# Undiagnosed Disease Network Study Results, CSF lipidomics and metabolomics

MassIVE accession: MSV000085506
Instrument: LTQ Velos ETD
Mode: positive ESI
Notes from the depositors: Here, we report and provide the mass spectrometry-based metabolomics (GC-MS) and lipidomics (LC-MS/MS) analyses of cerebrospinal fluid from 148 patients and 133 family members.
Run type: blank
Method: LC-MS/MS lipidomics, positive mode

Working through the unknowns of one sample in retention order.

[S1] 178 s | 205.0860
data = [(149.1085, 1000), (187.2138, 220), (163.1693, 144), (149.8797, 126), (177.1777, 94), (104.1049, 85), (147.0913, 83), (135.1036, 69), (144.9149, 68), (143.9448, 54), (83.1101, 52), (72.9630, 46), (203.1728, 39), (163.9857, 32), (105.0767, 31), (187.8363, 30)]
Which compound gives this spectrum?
Tentative composition C12H13O3+. A better scan would help confirm this. Much of the strong signal is not assigned to this ion.

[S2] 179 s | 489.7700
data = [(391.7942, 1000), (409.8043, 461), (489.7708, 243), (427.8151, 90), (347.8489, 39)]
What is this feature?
Likely inorganic or metal-containing ion.

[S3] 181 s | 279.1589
data = [(149.0231, 1000, "C8H5O3+"), (260.8621, 125), (279.1553, 110)]
Which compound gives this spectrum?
Likely formula C16H22O4 ([M+H]+, ion C16H23O4+).
Candidates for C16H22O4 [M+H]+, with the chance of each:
Dibutyl phthalate, CCCCOC(=O)c1ccccc1C(=O)OCCCC: 0.30
MEHP, CCCCC(CC)COC(=O)c1ccccc1C(=O)O: 0.11
Diisobutyl phthalate, CC(C)COC(=O)c1ccccc1C(=O)OCC(C)C: 0.10
Octyl hydrogen phthalate, CCCCCCCCOC(=O)c1ccccc1C(=O)O: 0.06
none of these: 0.43

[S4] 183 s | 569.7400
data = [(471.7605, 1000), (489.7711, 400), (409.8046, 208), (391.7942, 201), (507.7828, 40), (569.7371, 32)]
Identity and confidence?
Likely inorganic or metal-containing ion.

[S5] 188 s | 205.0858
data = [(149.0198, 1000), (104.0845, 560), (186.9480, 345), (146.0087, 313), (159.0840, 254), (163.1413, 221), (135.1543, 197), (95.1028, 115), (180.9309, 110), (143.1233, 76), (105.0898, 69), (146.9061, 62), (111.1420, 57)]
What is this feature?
Tentative composition C12H13O3+. A better scan would help confirm this. Much of the strong signal is not assigned to this ion.

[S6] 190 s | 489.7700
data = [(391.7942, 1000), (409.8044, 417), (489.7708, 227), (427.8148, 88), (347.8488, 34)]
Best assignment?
Likely inorganic or metal-containing ion.

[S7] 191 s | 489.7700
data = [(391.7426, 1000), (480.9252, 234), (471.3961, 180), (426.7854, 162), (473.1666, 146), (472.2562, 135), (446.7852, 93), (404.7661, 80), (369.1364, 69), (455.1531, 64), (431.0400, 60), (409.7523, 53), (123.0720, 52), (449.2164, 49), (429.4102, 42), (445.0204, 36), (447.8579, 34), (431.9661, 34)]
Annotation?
Likely inorganic or metal-containing ion. A better scan would help confirm this.

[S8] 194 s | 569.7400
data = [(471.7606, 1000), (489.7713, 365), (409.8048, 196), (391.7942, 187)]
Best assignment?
Likely inorganic or metal-containing ion.

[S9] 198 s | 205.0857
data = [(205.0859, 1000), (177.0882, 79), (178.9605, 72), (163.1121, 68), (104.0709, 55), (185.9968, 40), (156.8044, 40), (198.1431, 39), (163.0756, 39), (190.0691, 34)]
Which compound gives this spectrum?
Tentative composition C12H13O3+. A better scan would help confirm this.

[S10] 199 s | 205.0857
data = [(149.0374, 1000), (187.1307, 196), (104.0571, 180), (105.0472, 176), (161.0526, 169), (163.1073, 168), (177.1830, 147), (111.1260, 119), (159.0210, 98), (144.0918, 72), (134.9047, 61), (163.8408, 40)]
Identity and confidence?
Tentative composition C12H13O3+. A better scan would help confirm this. Much of the strong signal is not assigned to this ion.

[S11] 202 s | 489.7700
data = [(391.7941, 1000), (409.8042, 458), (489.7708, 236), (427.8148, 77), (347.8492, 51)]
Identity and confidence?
Likely inorganic or metal-containing ion.

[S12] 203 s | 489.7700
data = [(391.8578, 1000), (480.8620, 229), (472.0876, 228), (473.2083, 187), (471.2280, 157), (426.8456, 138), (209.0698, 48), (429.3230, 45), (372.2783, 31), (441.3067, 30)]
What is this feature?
Likely inorganic or metal-containing ion. A better scan would help confirm this.

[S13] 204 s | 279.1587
data = [(149.0232, 1000, "C8H5O3+"), (260.8609, 125)]
What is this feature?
Likely formula C16H22O4 ([M+H]+, ion C16H23O4+).
Candidates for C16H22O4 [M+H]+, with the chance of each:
Dibutyl phthalate, CCCCOC(=O)c1ccccc1C(=O)OCCCC: 0.26
Diisobutyl phthalate, CC(C)COC(=O)c1ccccc1C(=O)OCC(C)C: 0.07
Octyl hydrogen phthalate, CCCCCCCCOC(=O)c1ccccc1C(=O)O: 0.05
none of these: 0.62

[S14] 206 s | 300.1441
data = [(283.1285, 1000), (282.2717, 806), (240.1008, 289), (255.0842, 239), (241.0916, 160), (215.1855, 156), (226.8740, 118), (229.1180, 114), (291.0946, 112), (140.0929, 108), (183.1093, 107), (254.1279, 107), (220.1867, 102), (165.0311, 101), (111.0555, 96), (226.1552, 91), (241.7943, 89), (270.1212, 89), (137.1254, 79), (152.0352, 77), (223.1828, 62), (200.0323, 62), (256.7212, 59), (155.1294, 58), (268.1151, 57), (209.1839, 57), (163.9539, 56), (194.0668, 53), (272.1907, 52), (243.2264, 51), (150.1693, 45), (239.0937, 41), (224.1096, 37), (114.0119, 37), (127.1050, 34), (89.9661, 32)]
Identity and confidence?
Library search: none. No confident formula. Precursor loses SO3 to 220.1867. By mass alone: 111.0555 C5H7N2O+.

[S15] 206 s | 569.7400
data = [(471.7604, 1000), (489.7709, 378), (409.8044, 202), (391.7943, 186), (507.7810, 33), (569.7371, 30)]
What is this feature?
Likely inorganic or metal-containing ion.

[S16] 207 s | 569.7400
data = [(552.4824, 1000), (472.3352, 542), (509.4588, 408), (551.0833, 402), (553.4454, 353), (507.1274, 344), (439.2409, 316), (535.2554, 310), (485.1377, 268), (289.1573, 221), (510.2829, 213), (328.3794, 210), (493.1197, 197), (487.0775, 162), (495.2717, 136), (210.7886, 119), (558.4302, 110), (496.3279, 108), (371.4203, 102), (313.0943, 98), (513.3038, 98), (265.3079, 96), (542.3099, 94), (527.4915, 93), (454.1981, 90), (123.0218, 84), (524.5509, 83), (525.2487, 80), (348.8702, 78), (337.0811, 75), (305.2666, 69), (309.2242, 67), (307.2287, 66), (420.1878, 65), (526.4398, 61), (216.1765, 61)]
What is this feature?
Likely inorganic or metal-containing ion. A better scan would help confirm this.
